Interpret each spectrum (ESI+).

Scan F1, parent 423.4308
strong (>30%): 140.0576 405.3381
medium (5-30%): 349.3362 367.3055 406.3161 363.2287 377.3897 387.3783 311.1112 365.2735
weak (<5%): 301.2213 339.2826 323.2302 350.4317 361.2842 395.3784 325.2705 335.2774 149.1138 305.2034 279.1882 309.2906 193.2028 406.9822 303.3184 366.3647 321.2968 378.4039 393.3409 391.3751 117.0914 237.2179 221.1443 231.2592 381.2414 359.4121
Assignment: Ion formula C27H55N2O+; adduct and structure open. A better scan would help confirm this. Observed at 1899 s.

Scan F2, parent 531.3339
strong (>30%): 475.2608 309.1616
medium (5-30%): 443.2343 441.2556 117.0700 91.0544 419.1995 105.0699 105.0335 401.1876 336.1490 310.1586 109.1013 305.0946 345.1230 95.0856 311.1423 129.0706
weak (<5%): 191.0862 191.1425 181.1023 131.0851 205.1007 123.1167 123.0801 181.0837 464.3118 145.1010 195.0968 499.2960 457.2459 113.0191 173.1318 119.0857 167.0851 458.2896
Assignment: Small ions: 129.0706 C10H9+, 117.0700 C9H9+, 109.1013 C8H13+, 105.0699 C8H9+, 95.0856 C7H11+, 91.0544 C7H7+. Often a marker: 91.0544 (benzyl or tropylium); isomers are possible. No formula scored well. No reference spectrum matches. Observed at 1900 s.

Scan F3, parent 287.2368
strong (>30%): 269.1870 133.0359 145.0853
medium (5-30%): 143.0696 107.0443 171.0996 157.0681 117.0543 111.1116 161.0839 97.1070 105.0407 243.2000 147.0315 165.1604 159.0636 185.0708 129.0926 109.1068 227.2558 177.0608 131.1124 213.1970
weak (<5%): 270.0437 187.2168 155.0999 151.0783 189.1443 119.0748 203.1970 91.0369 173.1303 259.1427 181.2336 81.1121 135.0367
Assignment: Ion formula probably C20H31O+. Observed at 1907 s.

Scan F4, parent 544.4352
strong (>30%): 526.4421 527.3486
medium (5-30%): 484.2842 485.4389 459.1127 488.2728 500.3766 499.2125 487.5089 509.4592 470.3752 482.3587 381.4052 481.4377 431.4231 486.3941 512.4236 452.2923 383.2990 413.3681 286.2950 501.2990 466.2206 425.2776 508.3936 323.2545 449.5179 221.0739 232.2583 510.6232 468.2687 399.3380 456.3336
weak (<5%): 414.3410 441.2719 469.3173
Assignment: Ion formula probably C34H58NO4+. A better scan would help confirm this. Observed at 1941 s.

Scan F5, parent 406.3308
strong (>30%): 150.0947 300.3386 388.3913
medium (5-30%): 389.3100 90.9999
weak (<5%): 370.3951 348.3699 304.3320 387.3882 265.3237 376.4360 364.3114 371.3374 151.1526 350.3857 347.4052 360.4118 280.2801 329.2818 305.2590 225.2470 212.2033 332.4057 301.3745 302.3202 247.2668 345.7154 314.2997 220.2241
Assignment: Ion formula probably C25H44NO3+. Observed at 1949 s.

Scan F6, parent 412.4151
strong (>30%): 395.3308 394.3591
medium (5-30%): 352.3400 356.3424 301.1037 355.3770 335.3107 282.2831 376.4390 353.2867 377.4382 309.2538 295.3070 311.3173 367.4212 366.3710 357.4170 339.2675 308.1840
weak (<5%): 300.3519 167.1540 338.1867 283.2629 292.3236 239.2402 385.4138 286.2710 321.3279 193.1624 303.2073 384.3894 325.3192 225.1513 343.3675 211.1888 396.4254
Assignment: Ion formula probably C26H54NO2+. Much of the strong signal is not assigned to this ion. Observed at 1981 s.

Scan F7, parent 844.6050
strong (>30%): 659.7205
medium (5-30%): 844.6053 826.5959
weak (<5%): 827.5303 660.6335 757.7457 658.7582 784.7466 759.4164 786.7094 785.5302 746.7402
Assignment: Ion formula C46H87NO10P+; adduct and structure open. A better scan would help confirm this. Much of the strong signal is not assigned to this ion. Observed at 1988 s.

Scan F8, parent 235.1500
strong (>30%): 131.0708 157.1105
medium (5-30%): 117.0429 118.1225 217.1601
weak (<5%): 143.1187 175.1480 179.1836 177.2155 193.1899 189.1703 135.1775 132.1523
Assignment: No formula scored well. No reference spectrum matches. Observed at 2113 s.

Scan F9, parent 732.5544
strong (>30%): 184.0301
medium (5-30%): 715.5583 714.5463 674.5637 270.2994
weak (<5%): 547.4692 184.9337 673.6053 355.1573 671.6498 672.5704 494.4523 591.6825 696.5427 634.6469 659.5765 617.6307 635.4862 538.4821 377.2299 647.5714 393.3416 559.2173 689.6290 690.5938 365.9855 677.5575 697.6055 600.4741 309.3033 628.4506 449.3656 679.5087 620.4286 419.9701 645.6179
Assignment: Ion formula probably C40H79NO8P+. Observed at 2115 s.

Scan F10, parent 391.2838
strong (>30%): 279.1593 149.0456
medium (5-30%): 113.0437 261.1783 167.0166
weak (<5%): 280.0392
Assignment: Likely formula C24H38O4 ([M+H]+, ion C24H39O4+). Much of the strong signal is not assigned to this ion. Observed at 2131 s.

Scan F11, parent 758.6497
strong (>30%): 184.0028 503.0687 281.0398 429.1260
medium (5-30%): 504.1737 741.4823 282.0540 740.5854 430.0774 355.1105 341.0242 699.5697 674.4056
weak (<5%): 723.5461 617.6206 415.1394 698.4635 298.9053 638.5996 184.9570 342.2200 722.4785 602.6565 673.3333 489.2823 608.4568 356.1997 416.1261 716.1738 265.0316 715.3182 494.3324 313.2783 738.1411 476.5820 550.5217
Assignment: Ion formula probably C44H88NO8+. Observed at 2196 s.

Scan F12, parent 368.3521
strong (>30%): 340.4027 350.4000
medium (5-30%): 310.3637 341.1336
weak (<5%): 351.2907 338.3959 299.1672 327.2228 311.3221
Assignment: Ion formula probably C23H46NO2+. Much of the strong signal is not assigned to this ion. Observed at 2204 s.

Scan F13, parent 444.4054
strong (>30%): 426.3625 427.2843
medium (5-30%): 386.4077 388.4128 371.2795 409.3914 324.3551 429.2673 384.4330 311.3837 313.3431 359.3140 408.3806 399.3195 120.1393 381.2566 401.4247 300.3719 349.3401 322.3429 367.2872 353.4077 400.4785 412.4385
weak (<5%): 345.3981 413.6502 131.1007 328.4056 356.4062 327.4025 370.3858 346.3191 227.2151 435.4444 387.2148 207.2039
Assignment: Ion formula probably C26H54NO4+. A better scan would help confirm this. Much of the strong signal is not assigned to this ion. Observed at 2211 s.

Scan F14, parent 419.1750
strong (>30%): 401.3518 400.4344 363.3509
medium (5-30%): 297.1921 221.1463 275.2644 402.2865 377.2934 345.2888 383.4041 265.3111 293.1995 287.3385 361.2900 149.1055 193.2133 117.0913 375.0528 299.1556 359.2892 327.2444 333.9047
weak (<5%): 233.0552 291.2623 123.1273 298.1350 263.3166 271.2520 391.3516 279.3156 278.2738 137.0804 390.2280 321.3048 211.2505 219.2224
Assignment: Ion formula C28H23N2O2+; adduct and structure open. A better scan would help confirm this. Observed at 2224 s.

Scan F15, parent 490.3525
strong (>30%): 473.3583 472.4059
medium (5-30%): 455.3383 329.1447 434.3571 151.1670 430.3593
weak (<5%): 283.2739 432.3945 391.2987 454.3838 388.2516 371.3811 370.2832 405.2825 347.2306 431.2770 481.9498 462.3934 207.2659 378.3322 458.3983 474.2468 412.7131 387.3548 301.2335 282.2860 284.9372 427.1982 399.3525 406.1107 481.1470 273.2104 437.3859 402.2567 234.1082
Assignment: Ion formula probably C29H48NO5+. Much of the strong signal is not assigned to this ion. Observed at 2226 s.

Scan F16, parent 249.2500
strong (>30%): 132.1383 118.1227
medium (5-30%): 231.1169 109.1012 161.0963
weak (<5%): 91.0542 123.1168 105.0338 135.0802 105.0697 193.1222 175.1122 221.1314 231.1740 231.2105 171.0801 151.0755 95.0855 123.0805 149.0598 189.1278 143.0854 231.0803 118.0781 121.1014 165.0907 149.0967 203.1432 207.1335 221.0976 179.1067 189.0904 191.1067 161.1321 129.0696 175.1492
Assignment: No formula scored well. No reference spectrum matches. Observed at 2264 s.

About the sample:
Organism or sample type: Homo sapiens
Acquired on: LTQ Orbitrap Velos
Run details: treatment: mock infection; material: primary human airway epithelial cells; time: 36 h; extract: MPLEx chloroform/methanol, lipid phase; method: lipidomics, positive mode, LC-MS/MS, LTQ Orbitrap Velos
Dataset: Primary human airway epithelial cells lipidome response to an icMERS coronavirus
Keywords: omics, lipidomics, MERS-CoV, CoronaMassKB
